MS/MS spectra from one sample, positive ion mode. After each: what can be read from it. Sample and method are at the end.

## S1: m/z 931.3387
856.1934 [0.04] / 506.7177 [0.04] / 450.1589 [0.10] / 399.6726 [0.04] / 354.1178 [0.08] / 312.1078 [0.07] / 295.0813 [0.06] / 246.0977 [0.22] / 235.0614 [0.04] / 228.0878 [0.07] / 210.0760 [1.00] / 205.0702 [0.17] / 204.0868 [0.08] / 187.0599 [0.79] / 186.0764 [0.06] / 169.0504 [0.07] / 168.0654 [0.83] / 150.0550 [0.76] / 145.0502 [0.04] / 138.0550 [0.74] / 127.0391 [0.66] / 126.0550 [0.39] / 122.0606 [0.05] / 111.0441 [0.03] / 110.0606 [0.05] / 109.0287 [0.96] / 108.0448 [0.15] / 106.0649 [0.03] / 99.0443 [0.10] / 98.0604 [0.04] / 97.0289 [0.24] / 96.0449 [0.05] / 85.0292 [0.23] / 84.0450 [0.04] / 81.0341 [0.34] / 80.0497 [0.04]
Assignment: Fragments with one fitting formula: 169.0504 C8H9O4+, 138.0550 C7H8NO2+, 127.0391 C6H7O3+, 126.0550 C6H8NO2+, 122.0606 C7H8NO+, 109.0287 C6H5O2+, 108.0448 C6H6NO+, 99.0443 C5H7O2+, 97.0289 C5H5O2+, 96.0449 C5H6NO+, 85.0292 C4H5O2+, 81.0341 C5H5O+. RT = 193 s

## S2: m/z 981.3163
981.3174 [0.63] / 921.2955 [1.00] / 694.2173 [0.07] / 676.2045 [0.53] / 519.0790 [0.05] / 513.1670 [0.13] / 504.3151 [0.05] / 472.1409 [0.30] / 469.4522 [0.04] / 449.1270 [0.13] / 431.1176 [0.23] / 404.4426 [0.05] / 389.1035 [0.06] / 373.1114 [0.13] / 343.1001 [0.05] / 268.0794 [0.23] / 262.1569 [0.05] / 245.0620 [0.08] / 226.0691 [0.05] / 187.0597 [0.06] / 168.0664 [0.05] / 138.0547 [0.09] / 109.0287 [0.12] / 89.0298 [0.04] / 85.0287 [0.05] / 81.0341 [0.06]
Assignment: Fragments with one fitting formula: 109.0287 C6H5O2+, 81.0341 C5H5O+. RT = 216 s

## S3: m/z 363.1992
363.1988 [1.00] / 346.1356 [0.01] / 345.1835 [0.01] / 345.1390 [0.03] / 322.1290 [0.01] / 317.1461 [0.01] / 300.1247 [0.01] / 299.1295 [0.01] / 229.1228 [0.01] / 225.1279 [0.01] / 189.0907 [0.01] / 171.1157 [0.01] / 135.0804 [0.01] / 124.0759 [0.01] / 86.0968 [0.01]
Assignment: Fragments with one fitting formula: 135.0804 C9H11O+, 124.0759 C7H10NO+, 86.0968 C5H12N+. RT = 221 s

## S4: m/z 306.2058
306.2068 [1.00] C18H28NO3+ (precursor) / 289.1194 [0.01] / 288.1962 [0.03] C18H26NO2+ / 288.1599 [0.06] / 288.1246 [0.02] / 274.1436 [0.03] / 265.1548 [0.01] / 262.1805 [0.01] C16H24NO2+ / 261.1239 [0.01] / 260.2006 [0.06] / 260.1674 [0.01] / 260.1323 [0.01] / 256.1341 [0.01] / 253.1066 [0.01] / 245.9839 [0.01] / 228.1391 [0.02] C15H18NO+ / 207.1387 [0.01] C13H19O2+ / 196.1333 [0.01] C11H18NO2+ / 190.1232 [0.01] C12H16NO+ / 189.0902 [0.01] / 153.0910 [0.02] C9H13O2+ / 149.0960 [0.01] C10H13O+ / 145.1013 [0.01] C11H13+ / 140.1073 [0.01] C8H14NO+ / 135.0803 [0.01] C9H11O+ / 124.0757 [0.01] C7H10NO+ / 122.0272 [0.01] / 119.0861 [0.01] C9H11+ / 109.0650 [0.01] C7H9O+ / 97.0654 [0.01] C6H9O+ / 96.0813 [0.01] C6H10N+ / 95.0499 [0.01] C6H7O+ / 93.0704 [0.01] C7H9+ / 83.0498 [0.01] C5H7O+ / 81.0706 [0.01] C6H9+ / 79.0548 [0.01] C6H7+
Assignment: Composition C18H28NO3+; not identified further. RT = 229 s

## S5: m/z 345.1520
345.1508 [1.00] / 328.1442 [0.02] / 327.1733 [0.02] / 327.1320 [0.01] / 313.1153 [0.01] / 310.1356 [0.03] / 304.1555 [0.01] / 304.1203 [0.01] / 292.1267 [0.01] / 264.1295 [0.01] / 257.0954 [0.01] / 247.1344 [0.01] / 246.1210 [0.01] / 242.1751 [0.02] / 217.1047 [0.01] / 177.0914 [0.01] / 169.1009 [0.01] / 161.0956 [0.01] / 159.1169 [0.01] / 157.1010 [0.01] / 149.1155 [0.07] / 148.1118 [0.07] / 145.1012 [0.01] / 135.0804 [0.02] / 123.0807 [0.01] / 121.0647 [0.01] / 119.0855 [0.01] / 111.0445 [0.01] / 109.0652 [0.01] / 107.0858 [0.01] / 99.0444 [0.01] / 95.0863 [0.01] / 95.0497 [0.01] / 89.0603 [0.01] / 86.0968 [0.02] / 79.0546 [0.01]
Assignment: Fragments with one fitting formula: 159.1169 C12H15+, 145.1012 C11H13+, 135.0804 C9H11O+, 123.0807 C8H11O+, 121.0647 C8H9O+, 119.0855 C9H11+, 111.0445 C6H7O2+, 109.0652 C7H9O+, 107.0858 C8H11+, 99.0444 C5H7O2+, 95.0863 C7H11+, 95.0497 C6H7O+, 89.0603 C4H9O2+, 86.0968 C5H12N+, 79.0546 C6H7+. RT = 252 s

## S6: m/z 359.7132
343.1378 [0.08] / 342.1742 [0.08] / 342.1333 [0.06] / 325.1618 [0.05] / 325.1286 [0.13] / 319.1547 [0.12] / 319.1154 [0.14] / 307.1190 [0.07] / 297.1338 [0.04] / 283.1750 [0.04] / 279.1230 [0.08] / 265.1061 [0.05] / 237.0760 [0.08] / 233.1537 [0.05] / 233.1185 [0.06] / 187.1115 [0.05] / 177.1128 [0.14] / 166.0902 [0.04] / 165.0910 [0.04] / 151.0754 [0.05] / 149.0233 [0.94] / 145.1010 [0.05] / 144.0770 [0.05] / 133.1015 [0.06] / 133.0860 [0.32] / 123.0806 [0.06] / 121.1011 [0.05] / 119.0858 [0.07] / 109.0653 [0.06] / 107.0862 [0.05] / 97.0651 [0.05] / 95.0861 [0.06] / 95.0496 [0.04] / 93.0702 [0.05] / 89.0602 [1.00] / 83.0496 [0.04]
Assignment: Fragments with one fitting formula: 144.0770 C5H10N3O2+, 133.1015 C10H13+, 133.0860 C6H13O3+, 123.0806 C8H11O+, 121.1011 C9H13+, 119.0858 C9H11+, 109.0653 C7H9O+, 107.0862 C8H11+, 97.0651 C6H9O+, 95.0861 C7H11+, 89.0602 C4H9O2+. RT = 291 s

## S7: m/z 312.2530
312.2507 [0.17] C18H34NO3+ (precursor) / 295.1544 [0.10] / 295.1175 [0.09] / 294.2424 [0.41] / 294.1356 [0.05] / 277.1431 [0.10] / 277.1068 [0.07] / 276.2320 [0.48] C18H30NO+ / 259.1334 [0.05] / 249.1497 [0.04] / 249.1112 [0.04] / 244.1552 [0.03] / 231.1377 [0.05] / 231.1013 [0.03] / 186.1487 [1.00] C10H20NO2+ / 168.1383 [0.22] C10H18NO+ / 142.1228 [0.03] / 138.1280 [0.03] / 127.0755 [0.04] / 118.0864 [0.06] C5H12NO2+ / 109.0651 [0.03] / 101.0601 [0.08] C5H9O2+ / 85.0653 [0.04]
Assignment: Likely formula C18H33NO3 ([M+H]+, ion C18H34NO3+). RT = 298 s

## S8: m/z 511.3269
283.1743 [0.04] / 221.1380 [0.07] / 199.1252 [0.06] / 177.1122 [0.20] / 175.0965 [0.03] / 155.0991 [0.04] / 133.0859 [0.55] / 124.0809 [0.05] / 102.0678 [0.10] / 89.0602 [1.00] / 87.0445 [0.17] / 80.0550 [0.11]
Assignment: Fragments with one fitting formula: 133.0859 C6H13O3+, 89.0602 C4H9O2+, 87.0445 C4H7O2+. RT = 331 s

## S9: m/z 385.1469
385.1477 [1.00] C16H26NaO9+ (precursor) / 368.1811 [0.04] / 368.1406 [0.02] / 350.1673 [0.05] / 350.1305 [0.02] / 344.1494 [0.03] / 332.1568 [0.04] / 332.1219 [0.01] / 322.1732 [0.02] / 322.1381 [0.01] / 314.1465 [0.02] / 304.1615 [0.02] / 257.0997 [0.02] C10H18NaO6+ / 239.0882 [0.06] / 217.1054 [0.03] C8H18NaO5+ / 213.0732 [0.16] C8H14NaO5+ / 195.0628 [0.02] C8H12NaO4+ / 187.1121 [0.01] C13H15O+ / 179.0316 [0.02] C7H8NaO4+ / 173.0815 [0.03] C8H13O4+ / 169.0467 [0.03] C6H10NaO4+ / 165.0913 [0.02] C10H13O2+ / 155.0703 [0.02] C8H11O3+ / 149.0963 [0.01] C10H13O+ / 139.0756 [0.01] C8H11O2+ / 133.1014 [0.01] C10H13+ / 133.0858 [0.01] C6H13O3+ / 123.0810 [0.01] C8H11O+ / 121.1014 [0.01] C9H13+ / 111.0442 [0.01] C6H7O2+ / 109.0651 [0.02] C7H9O+ / 107.0861 [0.02] C8H11+ / 95.0496 [0.01] C6H7O+ / 93.0706 [0.01] C7H9+ / 89.0604 [0.01] C4H9O2+ / 81.0704 [0.02] C6H9+
Assignment: Tentative composition C16H26NaO9+. RT = 332 s

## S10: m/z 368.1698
368.1733 [0.32] C18H26NO7+ (precursor) / 351.1809 [0.52] / 351.1434 [1.00] / 350.1626 [0.14] / 333.1700 [0.85] / 333.1330 [0.87] C18H21O6+ / 315.1592 [0.54] / 315.1225 [0.35] C18H19O5+ / 305.1746 [0.22] / 305.1383 [0.61] C17H21O5+ / 297.1487 [0.15] / 289.1424 [0.15] / 287.1640 [0.39] / 287.1281 [0.43] C17H19O4+ / 277.1440 [0.15] C16H21O4+ / 273.1486 [0.16] C17H21O3+ / 269.1530 [0.20] / 269.1174 [0.17] C17H17O3+ / 259.1329 [0.22] C16H19O3+ / 245.1544 [0.15] C16H21O2+ / 245.1163 [0.15] / 243.1387 [0.16] C16H19O2+ / 241.1583 [0.12] / 241.1216 [0.17] / 229.1225 [0.12] C15H17O2+ / 227.1437 [0.16] C16H19O+ / 213.1275 [0.12] C15H17O+ / 197.1321 [0.12] C15H17+ / 187.1118 [0.14] C13H15O+ / 183.1170 [0.14] C14H15+ / 175.1122 [0.12] C12H15O+ / 171.1173 [0.13] C13H15+ / 159.1169 [0.12] C12H15+ / 145.1012 [0.13] C11H13+ / 113.0602 [0.12] C6H9O2+ / 107.0858 [0.14] C8H11+
Assignment: Likely formula C18H22O7 ([M+NH4]+, ion C18H26NO7+). RT = 335 s

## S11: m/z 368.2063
351.1810 [0.51] C19H27O6+ / 351.1433 [1.00] / 350.1624 [0.14] / 333.1697 [0.98] C19H25O5+ / 333.1328 [0.66] / 315.1590 [0.59] C19H23O4+ / 315.1227 [0.24] / 305.1750 [0.23] C18H25O4+ / 305.1382 [0.63] C17H21O5+ / 297.1487 [0.18] C19H21O3+ / 291.1237 [0.14] C16H19O5+ / 287.1641 [0.46] C18H23O3+ / 287.1282 [0.32] C17H19O4+ / 277.1429 [0.18] / 273.1493 [0.17] C17H21O3+ / 271.1694 [0.37] C18H23O2+ / 269.1536 [0.27] C18H21O2+ / 269.1178 [0.12] C17H17O3+ / 259.1330 [0.49] C16H19O3+ / 255.1383 [0.13] C17H19O2+ / 245.1538 [0.13] C16H21O2+ / 243.1383 [0.15] C16H19O2+ / 241.1585 [0.25] C17H21O+ / 241.1225 [0.18] C16H17O2+ / 231.1381 [0.15] C15H19O2+ / 227.1435 [0.12] C16H19O+ / 217.1229 [0.16] C14H17O2+ / 213.1273 [0.17] / 203.1071 [0.11] C13H15O2+ / 199.1486 [0.13] C15H19+ / 199.1121 [0.11] C14H15O+ / 197.1319 [0.15] / 171.1171 [0.12] C13H15+ / 159.1170 [0.11] C12H15+ / 145.1011 [0.13] C11H13+ / 123.0806 [0.13] C8H11O+
Assignment: Likely formula C19H26O6 ([M+NH4]+, ion C19H30NO6+). RT = 346 s

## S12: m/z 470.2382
453.1750 [0.31] / 452.3369 [1.00] / 435.2091 [0.28] / 435.1554 [0.65] / 429.1954 [0.19] / 429.1510 [0.27] / 417.1970 [0.52] / 417.1511 [0.29] / 407.1710 [0.22] C21H27O8+ / 399.1799 [0.29] C23H27O6+ / 389.1566 [0.36] / 371.1866 [0.31] C22H27O5+ / 371.1476 [0.28] / 361.1656 [0.23] C20H25O6+ / 353.1748 [0.19] C22H25O4+ / 352.2476 [0.46] / 343.1545 [0.21] C20H23O5+ / 297.1492 [0.19] / 182.1533 [0.37] / 171.0661 [0.18] C8H11O4+ / 147.1170 [0.33] C11H15+ / 135.0806 [0.25] C9H11O+ / 133.1012 [0.18] C10H13+ / 123.0807 [0.22] C8H11O+ / 121.1015 [0.31] C9H13+ / 119.0860 [0.26] C9H11+ / 109.1017 [0.21] C8H13+ / 109.0651 [0.24] C7H9O+ / 107.0858 [0.33] C8H11+ / 105.0704 [0.26] C8H9+ / 95.0859 [0.41] C7H11+ / 95.0498 [0.21] C6H7O+ / 93.0705 [0.34] C7H9+ / 85.0653 [0.46] C5H9O+ / 81.0704 [0.30] C6H9+ / 81.0342 [0.27] C5H5O+
Assignment: Tentative composition C23H36NO9+. This ion alone may not settle the call. RT = 348 s

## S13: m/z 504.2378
486.2254 [0.08] / 469.1679 [0.08] / 429.2056 [0.18] C20H33N2O6S+ / 406.2936 [0.12] / 357.1839 [1.00] C17H29N2O4S+ / 308.0909 [0.12] C10H18N3O6S+ / 301.1227 [0.20] C13H21N2O4S+ / 254.1571 [0.51] C14H24NOS+ / 233.0590 [0.51] / 231.0439 [0.09] / 211.1150 [0.82] C12H19OS+ / 197.1537 [0.49] C12H21O2+ / 187.0540 [0.08] / 179.0486 [0.83] C5H11N2O3S+ / 177.0332 [0.13] / 162.0217 [0.65] / 159.1158 [0.08] / 157.0498 [0.13] C7H9O4+ / 155.0527 [0.11] C8H11OS+ / 153.0906 [0.07] C9H13O2+ / 153.0739 [0.10] C9H13S+ / 149.0231 [0.13] C8H5O3+ / 145.1015 [0.09] C11H13+ / 144.0114 [0.15] C5H6NO2S+ / 141.0909 [0.59] C8H13O2+ / 137.0966 [0.09] C9H13O+ / 130.0503 [0.07] C5H8NO3+ / 123.0807 [0.34] C8H11O+ / 116.0168 [0.14] C4H6NOS+ / 109.0654 [0.07] C7H9O+ / 105.0700 [0.09] C8H9+ / 95.0861 [0.21] C7H11+ / 95.0497 [0.11] C6H7O+ / 84.0449 [0.12] C4H6NO+ / 81.0705 [0.07] C6H9+ / 76.0221 [0.32] C2H6NS+
Assignment: Likely formula C22H37N3O8S ([M+H]+, ion C22H38N3O8S+). RT = 353 s

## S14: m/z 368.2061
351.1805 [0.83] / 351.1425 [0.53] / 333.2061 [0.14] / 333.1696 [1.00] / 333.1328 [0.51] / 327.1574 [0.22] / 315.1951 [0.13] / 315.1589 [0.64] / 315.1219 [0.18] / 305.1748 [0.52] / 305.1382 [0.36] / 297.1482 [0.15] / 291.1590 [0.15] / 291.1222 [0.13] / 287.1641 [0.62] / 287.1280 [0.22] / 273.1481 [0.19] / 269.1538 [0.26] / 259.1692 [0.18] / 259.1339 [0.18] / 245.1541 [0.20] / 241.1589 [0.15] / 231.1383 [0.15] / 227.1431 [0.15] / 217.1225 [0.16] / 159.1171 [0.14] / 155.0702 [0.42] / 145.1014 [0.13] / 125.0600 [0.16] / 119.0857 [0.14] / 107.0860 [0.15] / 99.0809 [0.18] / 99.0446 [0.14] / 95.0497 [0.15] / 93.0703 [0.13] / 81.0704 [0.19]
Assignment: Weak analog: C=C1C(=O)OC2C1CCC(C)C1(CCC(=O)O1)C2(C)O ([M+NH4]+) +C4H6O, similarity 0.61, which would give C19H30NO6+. Ranked ion formulas (unconfirmed): C19H30NO6+, score 0.88. The first would be C19H26O6 as [M+NH4]+. Assuming C19H30NO6+: fragment formulas: 351.1805 C19H27O6+, 333.1696 C19H25O5+, 315.1589 C19H23O4+, 305.1748 C18H25O4+, 305.1382 C17H21O5+, 291.1590 C17H23O4+, 287.1641 C18H23O3+, 287.1280 C17H19O4+, 269.1538 C18H21O2+, 259.1692 C17H23O2+, 259.1339 C16H19O3+, 245.1541 C16H21O2+, 241.1589 C17H21O+, 231.1383 C15H19O2+, 227.1431 C16H19O+, 217.1225 C14H17O2+, 159.1171 C12H15+, 155.0702 C8H11O3+, 145.1014 C11H13+, 125.0600 C7H9O2+, 119.0857 C9H11+, 107.0860 C8H11+, 99.0809 C6H11O+, 99.0446 C5H7O2+, 95.0497 C6H7O+, 93.0703 C7H9+, 81.0704 C6H9+. Losses from the precursor: NH3 to 351.1805, H2O + NH3 to 333.1696. RT = 387 s

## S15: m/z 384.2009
367.1749 [0.65] C19H27O7+ / 367.1368 [0.11] / 349.2014 [0.34] / 349.1639 [1.00] / 343.1516 [0.53] / 335.1486 [0.21] / 331.1901 [0.29] / 331.1537 [0.42] C19H23O5+ / 321.1690 [0.47] / 317.1385 [0.11] C18H21O5+ / 313.1429 [0.15] / 307.1550 [0.22] C17H23O5+ / 303.1955 [0.14] / 303.1589 [0.54] C18H23O4+ / 289.1443 [0.19] C17H21O4+ / 285.1482 [0.31] / 275.1640 [0.19] C17H23O3+ / 271.1324 [0.16] / 261.1488 [0.17] C16H21O3+ / 259.1695 [0.13] C17H23O2+ / 257.1539 [0.24] C17H21O2+ / 247.1323 [0.13] / 243.1388 [0.14] C16H19O2+ / 229.1222 [0.16] / 203.1071 [0.11] C13H15O2+ / 201.1274 [0.11] C14H17O+ / 187.1126 [0.11] C13H15O+ / 183.1171 [0.12] C14H15+ / 171.1165 [0.11] C13H15+ / 159.1166 [0.11] C12H15+ / 133.1014 [0.13] C10H13+ / 123.0805 [0.11] C8H11O+ / 121.1014 [0.14] C9H13+ / 119.0859 [0.12] C9H11+ / 109.0651 [0.12] C7H9O+ / 107.0858 [0.12] C8H11+
Assignment: Likely formula C19H26O7 ([M+NH4]+, ion C19H30NO7+). RT = 405 s

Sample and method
Source given for the study: environmental samples
MS platform: Q Exactive
Preparation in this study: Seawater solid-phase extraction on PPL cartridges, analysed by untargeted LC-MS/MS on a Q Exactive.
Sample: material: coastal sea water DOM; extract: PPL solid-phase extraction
Dataset: Coastla Survey from Algoa Bay South Africa
Accession: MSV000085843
